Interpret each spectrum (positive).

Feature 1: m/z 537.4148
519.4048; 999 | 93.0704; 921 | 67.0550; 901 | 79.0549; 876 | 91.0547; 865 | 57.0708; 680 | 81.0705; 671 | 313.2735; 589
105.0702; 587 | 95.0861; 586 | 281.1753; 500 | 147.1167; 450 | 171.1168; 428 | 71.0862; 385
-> Ion formula probably C32H57O6+. Collision energy 27.5.
Peak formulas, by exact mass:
57.0708: C4H9+
67.0550: C5H7+
71.0862: C5H11+
79.0549: C6H7+
81.0705: C6H9+
91.0547: C7H7+
93.0704: C7H9+
95.0861: C7H11+
105.0702: C8H9+
147.1167: C11H15+
171.1168: C13H15+
281.1753: C16H25O4+
313.2735: C19H37O3+
519.4048: C32H55O5+ (H2O lost)

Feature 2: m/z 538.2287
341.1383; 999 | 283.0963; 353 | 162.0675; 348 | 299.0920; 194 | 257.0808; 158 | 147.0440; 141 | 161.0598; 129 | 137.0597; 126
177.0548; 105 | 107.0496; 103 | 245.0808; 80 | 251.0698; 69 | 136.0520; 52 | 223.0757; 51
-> Ion formula probably C26H36NO11+. Collision energy 27.5.
Peak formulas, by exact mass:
107.0496: C7H7O+
137.0597: C8H9O2+
147.0440: C9H7O2+
161.0598: C10H9O2+
162.0675: C10H10O2+•
177.0548: C10H9O3+
223.0757: C15H11O2+
245.0808: C14H13O4+
251.0698: C16H11O3+
257.0808: C15H13O4+
283.0963: C17H15O4+
299.0920: C17H15O5+
341.1383: C20H21O5+

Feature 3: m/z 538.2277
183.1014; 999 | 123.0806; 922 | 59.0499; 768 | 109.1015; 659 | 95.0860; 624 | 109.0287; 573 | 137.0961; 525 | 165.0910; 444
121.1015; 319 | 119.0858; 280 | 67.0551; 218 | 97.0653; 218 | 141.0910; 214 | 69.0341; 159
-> Ion formula probably C26H36NO11+. Collision energy 27.5.
Peak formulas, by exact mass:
59.0499: C3H7O+
67.0551: C5H7+
69.0341: C4H5O+
95.0860: C7H11+
97.0653: C6H9O+
109.0287: C6H5O2+
109.1015: C8H13+
119.0858: C9H11+
121.1015: C9H13+
123.0806: C8H11O+
137.0961: C9H13O+
141.0910: C8H13O2+
165.0910: C10H13O2+
183.1014: C10H15O3+

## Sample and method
Study organism: Carya illinoinensis
Mass spectrometer: Q Exactive
Study: Reference metabolome of Carya illinoinensis, several tissues, redundant spectra removed
